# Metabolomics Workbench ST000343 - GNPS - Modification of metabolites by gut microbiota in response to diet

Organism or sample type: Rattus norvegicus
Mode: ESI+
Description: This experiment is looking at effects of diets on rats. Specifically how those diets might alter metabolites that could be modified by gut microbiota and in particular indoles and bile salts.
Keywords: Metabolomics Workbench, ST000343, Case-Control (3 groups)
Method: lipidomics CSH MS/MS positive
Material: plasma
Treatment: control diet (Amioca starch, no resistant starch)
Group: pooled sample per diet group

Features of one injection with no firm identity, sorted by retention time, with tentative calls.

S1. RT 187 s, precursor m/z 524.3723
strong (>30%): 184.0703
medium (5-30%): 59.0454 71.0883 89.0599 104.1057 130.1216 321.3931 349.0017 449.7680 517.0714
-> Composition C26H55NO7P+; not identified further.

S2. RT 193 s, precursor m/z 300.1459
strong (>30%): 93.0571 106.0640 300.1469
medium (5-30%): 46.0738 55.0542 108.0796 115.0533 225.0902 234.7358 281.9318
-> Fragments with one fitting formula: 115.0533 C9H7+, 55.0542 C4H7+.

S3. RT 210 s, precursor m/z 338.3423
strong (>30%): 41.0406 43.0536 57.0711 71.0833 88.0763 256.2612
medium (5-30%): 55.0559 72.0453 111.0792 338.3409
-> Tentative composition C22H44NO+. A better scan would help confirm this. Some main peaks are unassigned, so the spectrum may be mixed.

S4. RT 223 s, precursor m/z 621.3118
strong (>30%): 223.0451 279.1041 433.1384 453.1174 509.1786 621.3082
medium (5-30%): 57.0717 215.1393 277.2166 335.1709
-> Composition C33H51O7P2+; not identified further. A better scan would help confirm this.

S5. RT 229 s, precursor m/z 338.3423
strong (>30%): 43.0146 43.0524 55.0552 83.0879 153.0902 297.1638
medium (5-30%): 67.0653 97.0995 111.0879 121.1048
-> Composition C22H44NO+; not identified further. A better scan would help confirm this. Some main peaks are unassigned, so the spectrum may be mixed.

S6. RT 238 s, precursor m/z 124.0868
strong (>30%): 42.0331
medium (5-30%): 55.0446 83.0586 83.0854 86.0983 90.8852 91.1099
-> Tentatively 3,3'-Iminobispropanenitrile, N#CCCNCCC#N (C6H9N3, [M+H]+). Likely class: Organonitrogen compounds. Confidence 0.66.
Peaks:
- 42.0331 = C2H4N+ loss of C4H6N2
Ranked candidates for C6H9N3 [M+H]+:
- 3,3'-Iminobispropanenitrile, N#CCCNCCC#N, p=66%
- 2,5-dimethylpyrimidin-4-amine, Cc1ncc(C)c(N)n1, p=4%
- none of these, p=30%

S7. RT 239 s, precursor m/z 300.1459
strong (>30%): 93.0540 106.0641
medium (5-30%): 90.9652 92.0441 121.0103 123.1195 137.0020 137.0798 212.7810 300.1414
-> Fragments with one fitting formula: 93.0540 C3H9O3+.

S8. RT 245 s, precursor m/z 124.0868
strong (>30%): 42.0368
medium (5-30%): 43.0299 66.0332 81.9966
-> Likely formula C6H9N3 ([M+H]+, ion C6H10N3+). Some main peaks are unassigned, so the spectrum may be mixed.

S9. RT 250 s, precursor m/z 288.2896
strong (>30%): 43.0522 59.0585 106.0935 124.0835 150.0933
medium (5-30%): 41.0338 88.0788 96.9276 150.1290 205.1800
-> Tentative composition C17H38NO2+. Some main peaks are unassigned, so the spectrum may be mixed.

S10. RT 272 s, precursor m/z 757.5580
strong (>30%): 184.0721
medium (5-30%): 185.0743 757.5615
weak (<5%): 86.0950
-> A weak lead: PC 34:3, C42H78NO8P, [M+H]+. What was isolated is the M+1 isotope of that ion. Confidence 0.65.

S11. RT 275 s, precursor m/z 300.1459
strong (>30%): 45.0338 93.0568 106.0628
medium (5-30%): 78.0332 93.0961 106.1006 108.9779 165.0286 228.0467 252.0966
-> Fragments with one fitting formula: 78.0332 C5H4N+, 45.0338 C2H5O+.

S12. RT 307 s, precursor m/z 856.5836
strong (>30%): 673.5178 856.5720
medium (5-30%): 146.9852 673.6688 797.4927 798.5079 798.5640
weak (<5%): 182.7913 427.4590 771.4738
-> Tentative composition C48H84NNaO8P+.

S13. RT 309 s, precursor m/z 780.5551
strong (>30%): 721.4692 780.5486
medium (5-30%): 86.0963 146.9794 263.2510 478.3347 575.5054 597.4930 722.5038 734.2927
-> Tentative composition C44H79NO8P+.

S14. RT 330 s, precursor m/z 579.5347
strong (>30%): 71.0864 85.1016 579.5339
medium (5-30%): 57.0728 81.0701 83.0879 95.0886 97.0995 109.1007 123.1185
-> Tentative composition C37H71O4+. A better scan would help confirm this.

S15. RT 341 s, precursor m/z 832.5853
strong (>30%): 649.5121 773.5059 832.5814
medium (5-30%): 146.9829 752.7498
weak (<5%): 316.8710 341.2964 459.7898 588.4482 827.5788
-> Tentative composition C48H83NO8P+. The call may need more than this one scan.

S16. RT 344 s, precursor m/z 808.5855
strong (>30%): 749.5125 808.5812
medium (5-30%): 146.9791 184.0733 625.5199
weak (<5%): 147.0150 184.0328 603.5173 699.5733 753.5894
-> Tentative composition C46H83NO8P+.

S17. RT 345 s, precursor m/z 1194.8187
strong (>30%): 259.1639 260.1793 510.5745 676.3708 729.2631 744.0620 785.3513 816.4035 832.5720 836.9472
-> Tentative composition C73H112NO12+.

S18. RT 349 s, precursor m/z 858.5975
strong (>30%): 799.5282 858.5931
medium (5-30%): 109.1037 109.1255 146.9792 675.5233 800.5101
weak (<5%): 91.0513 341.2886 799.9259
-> Tentative composition C48H86NNaO8P+.

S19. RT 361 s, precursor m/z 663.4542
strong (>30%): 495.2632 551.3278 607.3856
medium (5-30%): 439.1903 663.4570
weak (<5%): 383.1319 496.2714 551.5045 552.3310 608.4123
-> Composition C42H64O4P+; not identified further. A better scan would help confirm this. Confidence 0.97.
Peaks:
- 495.2632 = C30H40O4P+ loss of C12H24
- 551.3278 = C34H48O4P+ loss of C8H16
- 663.4570 = C42H64O4P+ precursor

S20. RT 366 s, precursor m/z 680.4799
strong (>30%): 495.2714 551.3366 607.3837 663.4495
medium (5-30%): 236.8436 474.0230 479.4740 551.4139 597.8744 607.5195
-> Tentative composition C42H67NO4P+. A better scan would help confirm this.

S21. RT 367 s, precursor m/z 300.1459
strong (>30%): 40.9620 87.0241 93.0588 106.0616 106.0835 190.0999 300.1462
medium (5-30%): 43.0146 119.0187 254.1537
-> No confident match or formula.

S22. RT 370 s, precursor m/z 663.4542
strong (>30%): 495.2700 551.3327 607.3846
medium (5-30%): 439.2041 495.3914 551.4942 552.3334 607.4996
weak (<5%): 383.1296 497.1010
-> Composition C42H64O4P+; not identified further. A better scan would help confirm this.

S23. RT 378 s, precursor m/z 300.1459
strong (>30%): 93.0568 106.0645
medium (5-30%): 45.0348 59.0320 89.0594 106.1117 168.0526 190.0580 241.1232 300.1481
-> Fragments with one fitting formula: 106.0645 C7H8N+, 89.0594 C4H9O2+.

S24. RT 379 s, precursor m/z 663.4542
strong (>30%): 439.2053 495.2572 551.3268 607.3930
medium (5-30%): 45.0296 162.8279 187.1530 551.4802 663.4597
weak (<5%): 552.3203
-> Composition C42H64O4P+; not identified further. A better scan would help confirm this.

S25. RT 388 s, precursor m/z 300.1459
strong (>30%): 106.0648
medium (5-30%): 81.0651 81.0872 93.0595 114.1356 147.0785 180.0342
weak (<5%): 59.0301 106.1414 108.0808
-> Fragments with one fitting formula: 106.0648 C7H8N+.

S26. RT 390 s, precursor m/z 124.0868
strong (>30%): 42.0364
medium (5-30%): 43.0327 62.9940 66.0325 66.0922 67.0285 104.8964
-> Composition C6H10N3+; not identified further. A better scan would help confirm this. Some main peaks are unassigned, so the spectrum may be mixed.

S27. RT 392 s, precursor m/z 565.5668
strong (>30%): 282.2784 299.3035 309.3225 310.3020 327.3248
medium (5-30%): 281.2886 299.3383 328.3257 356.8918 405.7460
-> Tentative composition C36H73N2O2+. Some main peaks are unassigned, so the spectrum may be mixed.

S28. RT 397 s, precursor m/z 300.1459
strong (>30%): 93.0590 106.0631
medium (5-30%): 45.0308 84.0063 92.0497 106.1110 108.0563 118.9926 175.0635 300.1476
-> Fragments with one fitting formula: 92.0497 C6H6N+.

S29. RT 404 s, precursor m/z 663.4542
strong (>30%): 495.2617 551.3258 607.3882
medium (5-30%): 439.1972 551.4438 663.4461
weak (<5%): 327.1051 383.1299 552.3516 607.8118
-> [M+H]+ of C42H63O4P, probably Tris(2,4-di-tert-butylphenyl)phosphate, CC(C)(C)c1ccc(OP(=O)(Oc2ccc(C(C)(C)C)cc2C(C)(C)C)Oc2ccc(C(C)(C)C)cc2C(C)(C)C)c(C(C)(C)C)c1. Likely class: Organic phosphoric acids and derivatives. A better scan would help confirm this. Confidence 0.87.
Peaks:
- 551.3258 = C34H48O4P+ loss of C8H16
- 607.3882 = C38H56O4P+ loss of C4H8
- 663.4461 = C42H64O4P+ precursor
Ranked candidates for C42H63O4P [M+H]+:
- Tris(2,4-di-tert-butylphenyl)phosphate, CC(C)(C)c1ccc(OP(=O)(Oc2ccc(C(C)(C)C)cc2C(C)(C)C)Oc2ccc(C(C)(C)C)cc2C(C)(C)C)c(C(C)(C)C)c1, p=87%
- none of these, p=13%

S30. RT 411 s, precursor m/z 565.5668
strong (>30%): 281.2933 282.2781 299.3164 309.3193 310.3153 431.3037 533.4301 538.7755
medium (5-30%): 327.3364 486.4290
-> Tentative composition C36H73N2O2+. Some main peaks are unassigned, so the spectrum may be mixed.

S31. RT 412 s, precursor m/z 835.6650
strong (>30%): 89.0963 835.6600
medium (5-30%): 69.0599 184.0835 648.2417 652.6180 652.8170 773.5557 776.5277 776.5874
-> Tentative composition C47H93N2NaO6P+. A better scan would help confirm this.

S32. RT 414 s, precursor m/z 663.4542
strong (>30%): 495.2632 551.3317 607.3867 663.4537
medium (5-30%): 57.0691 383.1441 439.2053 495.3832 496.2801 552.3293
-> Composition C42H64O4P+; not identified further. A better scan would help confirm this.

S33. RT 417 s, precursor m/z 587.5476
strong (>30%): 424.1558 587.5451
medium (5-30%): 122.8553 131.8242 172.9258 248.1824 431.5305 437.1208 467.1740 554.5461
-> Tentative composition C36H72N2NaO2+. Another ion of the same compound would help confirm this.

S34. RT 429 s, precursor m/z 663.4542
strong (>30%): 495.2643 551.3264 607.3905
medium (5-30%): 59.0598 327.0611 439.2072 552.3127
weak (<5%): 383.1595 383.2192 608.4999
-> [M+H]+ of C42H63O4P, probably Tris(2,4-di-tert-butylphenyl)phosphate, CC(C)(C)c1ccc(OP(=O)(Oc2ccc(C(C)(C)C)cc2C(C)(C)C)Oc2ccc(C(C)(C)C)cc2C(C)(C)C)c(C(C)(C)C)c1. A better scan would help confirm this. Confidence 0.74.
Peaks:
- 495.2643 = C30H40O4P+ loss of C12H24
- 551.3264 = C34H48O4P+ loss of C8H16
- 607.3905 = C38H56O4P+ loss of C4H8
Ranked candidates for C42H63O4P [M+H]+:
- Tris(2,4-di-tert-butylphenyl)phosphate, CC(C)(C)c1ccc(OP(=O)(Oc2ccc(C(C)(C)C)cc2C(C)(C)C)Oc2ccc(C(C)(C)C)cc2C(C)(C)C)c(C(C)(C)C)c1, p=74%
- tris(3,5-ditert-butylphenyl) phosphate, CC(C)(C)c1cc(OP(=O)(Oc2cc(C(C)(C)C)cc(C(C)(C)C)c2)Oc2cc(C(C)(C)C)cc(C(C)(C)C)c2)cc(C(C)(C)C)c1, p=4%
- none of these, p=22%
